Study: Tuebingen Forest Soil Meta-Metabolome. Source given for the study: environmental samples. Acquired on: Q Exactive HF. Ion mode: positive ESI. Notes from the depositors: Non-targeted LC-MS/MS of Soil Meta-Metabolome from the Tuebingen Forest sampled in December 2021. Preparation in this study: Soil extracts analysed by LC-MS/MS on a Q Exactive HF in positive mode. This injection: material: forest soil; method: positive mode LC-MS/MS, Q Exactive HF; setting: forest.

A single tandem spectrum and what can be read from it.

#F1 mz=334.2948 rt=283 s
(57.071,98) C4H9+, (60.045,63) C2H6NO+, (69.071,44) C5H9+, (74.097,1000) C4H12N+, (75.100,44), (81.070,78) C6H9+, (85.065,49) C5H9O+, (93.070,70) C7H9+, (95.086,89) C7H11+, (105.070,52) C8H9+, (107.086,115) C8H11+, (109.065,48) C7H9O+, (109.102,76) C8H13+, (119.086,77) C9H11+, (121.101,85), (123.081,44) C8H11O+, (123.117,58) C9H15+, (133.101,73), (135.081,46) C9H11O+, (137.096,51) C9H13O+, (145.101,60), (147.081,56), (147.117,56), (149.096,46) C10H13O+, (157.101,45), (159.117,65), (161.096,50), (171.116,65), (173.133,66) C13H17+, (211.149,47), (229.159,77), (270.193,44), (271.169,57), (278.173,485), (289.179,51), (316.192,136)
-> Best ion formula, uncertain: C18H40NO4+.
